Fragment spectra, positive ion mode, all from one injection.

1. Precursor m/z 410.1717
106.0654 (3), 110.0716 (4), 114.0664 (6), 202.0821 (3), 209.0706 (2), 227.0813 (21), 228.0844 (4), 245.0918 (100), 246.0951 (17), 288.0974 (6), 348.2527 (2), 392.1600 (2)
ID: By mass alone: 114.0664 C4H8N3O+. Candidate ion formulas, none certain: C22H24N3O5+ (score 0.15, explains 81%). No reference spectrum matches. RT = 2.6 min

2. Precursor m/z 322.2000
81.0705 (1), 85.0654 (3, C5H9O+), 93.0703 (1), 105.0701 (1), 110.0717 (2), 114.0664 (27), 121.0649 (6, C8H9O+), 136.0756 (2), 137.0458 (6), 150.0550 (2), 152.0567 (6), 206.1174 (4, C12H16NO2+), 258.1851 (2), 268.1662 (2), 276.1956 (6, C17H26NO2+), 286.1798 (4, C18H24NO2+), 288.1962 (2), 292.1650 (8), 304.1904 (66, C18H26NO3+), 305.1937 (17), 306.1799 (4), 306.2063 (5), 322.2010 (100, C18H28NO4+ precursor)
ID: Ion formula probably C18H28NO4+. A better scan would help confirm this. Confidence 0.73. RT = 2.6 min

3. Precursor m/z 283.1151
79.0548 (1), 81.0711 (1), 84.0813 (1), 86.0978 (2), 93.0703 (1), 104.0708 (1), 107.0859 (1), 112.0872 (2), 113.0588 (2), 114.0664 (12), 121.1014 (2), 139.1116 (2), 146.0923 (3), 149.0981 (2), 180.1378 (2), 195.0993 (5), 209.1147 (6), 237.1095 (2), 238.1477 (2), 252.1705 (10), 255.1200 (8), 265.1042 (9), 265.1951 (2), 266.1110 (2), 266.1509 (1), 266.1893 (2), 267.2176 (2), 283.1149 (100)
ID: Losses from the precursor: H2O to 265.1042, CO to 255.1200, CH2O2 to 237.1095, C2H2O3 to 209.1147. By mass alone: 146.0923 C5H12N3O2+, 114.0664 C4H8N3O+, 112.0872 C5H10N3+, 107.0859 C8H11+, 104.0708 C4H10NO2+, 93.0703 C7H9+, 84.0813 C5H10N+, 79.0548 C6H7+. No confident formula. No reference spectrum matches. RT = 2.6 min

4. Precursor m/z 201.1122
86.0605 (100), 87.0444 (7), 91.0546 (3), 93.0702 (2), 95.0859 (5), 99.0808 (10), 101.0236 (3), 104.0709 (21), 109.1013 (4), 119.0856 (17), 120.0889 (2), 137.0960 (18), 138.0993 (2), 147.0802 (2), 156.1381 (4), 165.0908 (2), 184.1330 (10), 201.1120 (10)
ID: C10H17O4+; most likely C10H16O4 as [M+H]+. No structure assigned. Some main peaks are unassigned, so the spectrum may be mixed. RT = 2.6 min

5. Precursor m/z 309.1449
81.0704 (3), 93.0703 (5, C7H9+), 95.0608 (3), 95.0859 (4), 99.0808 (9, C6H11O+), 112.1123 (3), 114.0664 (6), 121.0411 (2), 121.0649 (100, C8H9O+), 122.0681 (4), 130.1226 (4, C7H16NO+), 137.0457 (27), 139.0501 (19, C6H7N2O2+), 172.1330 (10, C9H18NO2+), 190.1436 (15), 208.0966 (4), 232.1693 (4), 250.1797 (14), 291.1339 (8, C15H19N2O4+), 291.1964 (2), 292.1641 (16), 292.1917 (7), 309.1441 (84, C15H21N2O5+ precursor)
ID: Ion formula probably C15H21N2O5+. This spectrum alone may not be enough to confirm it. Confidence 0.61. RT = 2.6 min

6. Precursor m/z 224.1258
79.0548 (17, C6H7+), 81.0704 (26, C6H9+), 91.0547 (38, C7H7+), 93.0703 (18, C7H9+), 95.0496 (15, C6H7O+), 95.0859 (15, C7H11+), 105.0702 (26, C8H9+), 107.0494 (23, C7H7O+), 107.0858 (12, C8H11+), 109.0287 (34, C6H5O2+), 109.1014 (12, C8H13+), 111.0443 (15, C6H7O2+), 117.0700 (15, C9H9+), 119.0857 (37, C9H11+), 133.1012 (61), 135.0804 (15, C9H11O+), 137.0962 (13, C9H13O+), 143.0855 (21), 147.0803 (17, C10H11O+), 151.1117 (12, C10H15O+), 161.0960 (100), 163.1116 (13), 171.0803 (17), 179.1065 (45), 189.0909 (48), 207.1014 (33), 207.1853 (12), 224.1256 (87, C10H19NNaO3+ precursor)
ID: C10H19NNaO3+; most likely C10H19NO3 as [M+Na]+. No structure assigned. Likely class: Carboxylic acids and derivatives. Another ion of the same compound would help confirm this. Confidence 0.93. RT = 2.6 min

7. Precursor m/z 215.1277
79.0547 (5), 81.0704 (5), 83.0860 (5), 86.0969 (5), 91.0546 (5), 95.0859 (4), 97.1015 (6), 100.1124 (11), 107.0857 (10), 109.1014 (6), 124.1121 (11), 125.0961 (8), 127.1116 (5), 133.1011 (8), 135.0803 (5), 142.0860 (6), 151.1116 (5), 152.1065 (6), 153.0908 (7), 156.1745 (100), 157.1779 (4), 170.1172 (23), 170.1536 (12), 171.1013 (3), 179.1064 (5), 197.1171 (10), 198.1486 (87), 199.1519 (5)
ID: C11H19O4+; most likely C11H18O4 as [M+H]+. No structure assigned. Some main peaks are unassigned, so the spectrum may be mixed. RT = 2.6 min

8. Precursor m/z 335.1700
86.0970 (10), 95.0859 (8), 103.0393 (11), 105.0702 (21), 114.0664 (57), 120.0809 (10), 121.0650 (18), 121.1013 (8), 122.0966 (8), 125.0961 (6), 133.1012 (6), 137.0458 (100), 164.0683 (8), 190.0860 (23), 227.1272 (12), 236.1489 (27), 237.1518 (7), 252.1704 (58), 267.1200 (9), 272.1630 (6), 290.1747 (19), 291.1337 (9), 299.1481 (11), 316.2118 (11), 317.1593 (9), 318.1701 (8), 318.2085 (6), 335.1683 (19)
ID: By mass alone: 137.0458 C5H5N4O+, 122.0966 C8H12N+, 121.0650 C8H9O+, 120.0809 C8H10N+, 114.0664 C4H8N3O+, 105.0702 C8H9+, 103.0393 C4H7O3+, 95.0859 C7H11+, 86.0970 C5H12N+. Candidate ion formulas, none certain: C16H23N4O4+ (score 0.38, explains 82%). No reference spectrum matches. RT = 2.6 min

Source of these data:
Source given for the study: Homo sapiens
Mass spectrometer: Q Exactive
Preparation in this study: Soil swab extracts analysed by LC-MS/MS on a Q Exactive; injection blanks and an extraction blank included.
Time: 14 days since placement
Material: soil beneath corpse left hip
Health: post rupture
Setting: pine forest
Treatment: corpse decomposition
Study: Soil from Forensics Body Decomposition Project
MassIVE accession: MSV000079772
